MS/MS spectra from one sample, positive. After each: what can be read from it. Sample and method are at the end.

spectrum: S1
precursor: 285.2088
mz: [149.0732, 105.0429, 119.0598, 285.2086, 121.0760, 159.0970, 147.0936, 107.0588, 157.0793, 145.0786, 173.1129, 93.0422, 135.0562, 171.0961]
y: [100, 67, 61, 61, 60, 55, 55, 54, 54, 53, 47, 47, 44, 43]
Formula: undetermined. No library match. Elutes at 498 s.

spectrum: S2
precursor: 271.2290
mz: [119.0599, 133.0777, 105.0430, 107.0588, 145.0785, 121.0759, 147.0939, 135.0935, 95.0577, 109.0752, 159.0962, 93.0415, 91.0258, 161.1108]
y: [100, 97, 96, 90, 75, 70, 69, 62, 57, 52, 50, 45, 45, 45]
Formula: undetermined. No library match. Elutes at 498 s.

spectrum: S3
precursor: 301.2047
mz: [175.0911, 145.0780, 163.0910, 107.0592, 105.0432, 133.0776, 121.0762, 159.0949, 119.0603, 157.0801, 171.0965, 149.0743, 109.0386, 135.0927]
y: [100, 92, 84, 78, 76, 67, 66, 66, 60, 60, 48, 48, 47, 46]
Formula: undetermined. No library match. Elutes at 506 s.

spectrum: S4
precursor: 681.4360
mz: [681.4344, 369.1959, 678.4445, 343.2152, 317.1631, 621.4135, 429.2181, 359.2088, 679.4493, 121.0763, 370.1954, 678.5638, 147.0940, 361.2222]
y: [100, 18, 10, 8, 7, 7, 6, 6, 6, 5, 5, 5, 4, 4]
Neutral losses: C2H4O2 to 621.4135. Formula: undetermined. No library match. Elutes at 510 s.

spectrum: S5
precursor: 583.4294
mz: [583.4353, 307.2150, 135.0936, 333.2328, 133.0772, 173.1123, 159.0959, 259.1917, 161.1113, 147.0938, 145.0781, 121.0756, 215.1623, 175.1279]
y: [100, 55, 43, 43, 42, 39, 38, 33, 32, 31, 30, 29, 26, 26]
Formula: undetermined. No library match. Elutes at 511 s.

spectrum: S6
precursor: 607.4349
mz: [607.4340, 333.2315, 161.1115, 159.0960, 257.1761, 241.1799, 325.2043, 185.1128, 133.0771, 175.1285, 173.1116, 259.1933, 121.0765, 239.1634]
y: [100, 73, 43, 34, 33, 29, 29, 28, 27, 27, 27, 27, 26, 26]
Formula: undetermined. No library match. Elutes at 512 s.

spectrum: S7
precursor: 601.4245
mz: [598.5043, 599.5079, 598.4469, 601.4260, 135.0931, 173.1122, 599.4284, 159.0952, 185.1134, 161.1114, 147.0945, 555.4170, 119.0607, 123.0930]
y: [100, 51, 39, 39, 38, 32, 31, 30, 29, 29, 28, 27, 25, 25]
Neutral losses: CH2O2 to 555.4170. Small ions: 119.0607 C7H7N2+. Formula: undetermined. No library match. Elutes at 516 s.

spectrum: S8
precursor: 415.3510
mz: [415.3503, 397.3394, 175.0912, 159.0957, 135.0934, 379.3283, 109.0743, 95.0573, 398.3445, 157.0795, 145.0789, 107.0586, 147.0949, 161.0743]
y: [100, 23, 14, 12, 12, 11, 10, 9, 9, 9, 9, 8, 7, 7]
Neutral losses: H2O to 397.3394, 2 H2O to 379.3283. Formula: undetermined. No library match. Elutes at 517 s.

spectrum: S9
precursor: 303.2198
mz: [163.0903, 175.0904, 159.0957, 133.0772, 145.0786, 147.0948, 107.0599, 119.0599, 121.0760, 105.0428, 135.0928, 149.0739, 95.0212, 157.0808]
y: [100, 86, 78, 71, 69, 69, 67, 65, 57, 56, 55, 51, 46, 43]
Formula: undetermined. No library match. Elutes at 518 s.

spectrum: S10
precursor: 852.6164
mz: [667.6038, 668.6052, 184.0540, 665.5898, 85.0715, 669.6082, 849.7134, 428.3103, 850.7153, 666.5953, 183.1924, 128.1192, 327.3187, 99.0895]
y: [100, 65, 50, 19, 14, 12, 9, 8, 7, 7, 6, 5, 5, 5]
Ion formula probably C48H87NO9P+. Elutes at 518 s.

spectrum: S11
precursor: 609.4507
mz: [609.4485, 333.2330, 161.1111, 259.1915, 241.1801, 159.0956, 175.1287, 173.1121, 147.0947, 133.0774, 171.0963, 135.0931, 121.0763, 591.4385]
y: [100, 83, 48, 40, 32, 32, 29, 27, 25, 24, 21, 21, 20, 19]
Neutral losses: H2O to 591.4385. Formula: undetermined. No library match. Elutes at 521 s.

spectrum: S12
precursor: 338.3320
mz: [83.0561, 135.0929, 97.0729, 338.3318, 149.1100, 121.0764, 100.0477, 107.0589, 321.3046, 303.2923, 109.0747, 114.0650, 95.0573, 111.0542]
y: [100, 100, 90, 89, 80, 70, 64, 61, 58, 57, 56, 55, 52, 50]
Neutral losses: NH3 to 321.3046. Formula: undetermined. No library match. Elutes at 522 s.

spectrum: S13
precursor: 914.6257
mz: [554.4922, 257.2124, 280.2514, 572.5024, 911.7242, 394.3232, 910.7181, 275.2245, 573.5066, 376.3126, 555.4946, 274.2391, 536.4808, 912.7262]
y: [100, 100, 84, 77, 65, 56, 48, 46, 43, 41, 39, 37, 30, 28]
Formula: undetermined. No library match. Elutes at 525 s.

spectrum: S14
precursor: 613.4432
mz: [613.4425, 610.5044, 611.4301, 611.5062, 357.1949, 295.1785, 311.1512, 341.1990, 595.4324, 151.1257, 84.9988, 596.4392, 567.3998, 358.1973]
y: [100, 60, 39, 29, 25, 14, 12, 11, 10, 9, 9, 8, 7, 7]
Neutral losses: H2O to 595.4324, C2H6O to 567.3998. Formula: undetermined. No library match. Elutes at 531 s.

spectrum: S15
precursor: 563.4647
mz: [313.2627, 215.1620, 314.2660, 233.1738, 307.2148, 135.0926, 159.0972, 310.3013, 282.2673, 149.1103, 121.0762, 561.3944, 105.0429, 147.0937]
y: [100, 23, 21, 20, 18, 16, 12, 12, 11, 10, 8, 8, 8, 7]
Formula: undetermined. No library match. Elutes at 531 s.

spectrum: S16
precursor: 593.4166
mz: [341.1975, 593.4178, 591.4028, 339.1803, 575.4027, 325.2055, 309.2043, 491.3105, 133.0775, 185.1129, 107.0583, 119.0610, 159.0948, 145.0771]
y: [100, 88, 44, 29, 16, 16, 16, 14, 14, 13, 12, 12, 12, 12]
Assigned ions: 491.3105 C27H43N2O6+, 339.1803 C18H27O6+, 119.0610 C7H7N2+. Ion formula probably C33H57N2O7+. Elutes at 537 s.

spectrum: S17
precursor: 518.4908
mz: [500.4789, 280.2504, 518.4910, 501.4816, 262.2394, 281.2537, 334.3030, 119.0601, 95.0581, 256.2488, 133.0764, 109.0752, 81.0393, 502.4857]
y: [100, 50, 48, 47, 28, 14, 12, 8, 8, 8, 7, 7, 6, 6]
Neutral losses: H2O to 500.4789. Small ions: 119.0601 C7H7N2+. Formula: undetermined. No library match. Elutes at 539 s.

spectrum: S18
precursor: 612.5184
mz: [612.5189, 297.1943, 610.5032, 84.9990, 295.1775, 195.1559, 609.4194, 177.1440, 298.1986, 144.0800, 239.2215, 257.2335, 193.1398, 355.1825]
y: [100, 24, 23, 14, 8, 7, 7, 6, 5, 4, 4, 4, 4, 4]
Formula: undetermined. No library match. Elutes at 539 s.

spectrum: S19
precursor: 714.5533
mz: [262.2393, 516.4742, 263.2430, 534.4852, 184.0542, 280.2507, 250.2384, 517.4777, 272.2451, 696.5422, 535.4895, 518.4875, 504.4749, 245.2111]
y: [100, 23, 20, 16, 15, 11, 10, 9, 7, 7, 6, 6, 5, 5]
Ion formula probably C40H76NO9+. A better scan would help confirm this. Elutes at 541 s.

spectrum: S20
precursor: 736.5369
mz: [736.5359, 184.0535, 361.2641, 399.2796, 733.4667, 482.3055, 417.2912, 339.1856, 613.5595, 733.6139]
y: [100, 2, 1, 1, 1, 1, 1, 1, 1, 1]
Ion formula probably C40H75NNaO9+. This ion alone may not settle the call. Elutes at 542 s.

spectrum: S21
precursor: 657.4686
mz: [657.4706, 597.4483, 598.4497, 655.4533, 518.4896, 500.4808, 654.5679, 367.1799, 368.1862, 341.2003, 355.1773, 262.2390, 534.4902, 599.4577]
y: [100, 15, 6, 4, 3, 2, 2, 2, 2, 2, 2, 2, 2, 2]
Ion formula probably C38H66NaO7+. Elutes at 549 s.

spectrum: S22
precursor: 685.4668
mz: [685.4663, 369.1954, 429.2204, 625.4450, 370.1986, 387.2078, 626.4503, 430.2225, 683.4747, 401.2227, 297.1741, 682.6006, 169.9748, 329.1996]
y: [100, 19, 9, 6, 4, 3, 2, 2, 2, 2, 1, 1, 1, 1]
Neutral losses: C2H4O2 to 625.4450. Ion formula probably C39H66NaO8+. A better scan would help confirm this. Elutes at 553 s.

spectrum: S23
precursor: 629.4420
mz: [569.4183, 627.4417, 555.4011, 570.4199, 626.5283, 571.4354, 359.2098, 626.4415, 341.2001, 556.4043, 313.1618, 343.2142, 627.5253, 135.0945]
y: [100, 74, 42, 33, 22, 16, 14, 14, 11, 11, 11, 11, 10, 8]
Neutral losses: C2H4O2 to 569.4183. Formula: undetermined. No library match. Elutes at 553 s.

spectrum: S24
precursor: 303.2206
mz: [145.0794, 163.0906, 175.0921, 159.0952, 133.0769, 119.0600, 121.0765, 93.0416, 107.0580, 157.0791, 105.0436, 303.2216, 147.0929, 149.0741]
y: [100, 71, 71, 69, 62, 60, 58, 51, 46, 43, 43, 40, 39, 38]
Formula: undetermined. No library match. Elutes at 554 s.

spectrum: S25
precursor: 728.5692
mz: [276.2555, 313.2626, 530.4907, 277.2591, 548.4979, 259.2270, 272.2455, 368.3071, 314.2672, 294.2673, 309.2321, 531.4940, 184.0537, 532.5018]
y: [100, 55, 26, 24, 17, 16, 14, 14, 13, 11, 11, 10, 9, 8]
Ion formula probably C41H78NO9+. Elutes at 555 s.

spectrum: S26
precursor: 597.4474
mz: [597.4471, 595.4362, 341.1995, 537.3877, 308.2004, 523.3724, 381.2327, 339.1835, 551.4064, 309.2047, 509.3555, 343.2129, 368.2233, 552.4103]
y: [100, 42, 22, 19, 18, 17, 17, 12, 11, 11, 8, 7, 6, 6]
Formula: undetermined. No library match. Elutes at 560 s.

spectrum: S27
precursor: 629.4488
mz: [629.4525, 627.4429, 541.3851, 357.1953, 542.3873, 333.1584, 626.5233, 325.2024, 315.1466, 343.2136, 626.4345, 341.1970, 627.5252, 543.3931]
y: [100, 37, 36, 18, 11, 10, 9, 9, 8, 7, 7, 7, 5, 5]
Formula: undetermined. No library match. Elutes at 562 s.

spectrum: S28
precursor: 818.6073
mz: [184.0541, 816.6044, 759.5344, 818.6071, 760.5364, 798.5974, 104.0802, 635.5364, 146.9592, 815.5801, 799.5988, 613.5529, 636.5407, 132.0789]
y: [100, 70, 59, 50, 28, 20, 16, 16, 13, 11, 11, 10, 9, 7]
Neutral losses: HF to 798.5974, C3H9N to 759.5344. Formula: undetermined. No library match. Elutes at 567 s.

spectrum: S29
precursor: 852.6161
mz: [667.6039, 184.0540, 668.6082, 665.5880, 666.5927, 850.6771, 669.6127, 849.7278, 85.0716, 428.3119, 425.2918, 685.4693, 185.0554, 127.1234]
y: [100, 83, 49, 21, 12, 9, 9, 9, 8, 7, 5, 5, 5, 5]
Assigned ions: 667.6039 C45H79O3+, 666.5927 C41H81NO3P+, 665.5880 C45H77O3+. Ion formula probably C48H87NO9P+. Elutes at 568 s.

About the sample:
Source: Sarcophyton trocheliophorum
Acquired on: maXis
Preparation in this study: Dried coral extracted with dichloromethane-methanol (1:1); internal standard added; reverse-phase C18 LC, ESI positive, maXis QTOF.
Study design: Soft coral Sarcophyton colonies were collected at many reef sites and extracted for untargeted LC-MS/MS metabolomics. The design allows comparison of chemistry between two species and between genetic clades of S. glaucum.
Run details: method: C18 reverse phase, ESI positive, maXis; material: soft coral tissue, dried; extract: dichloromethane-methanol (1:1); latitude and longitude as deposited: 7.08 N, 134.26 E
Study: Sarcophyton coral samples from Palau
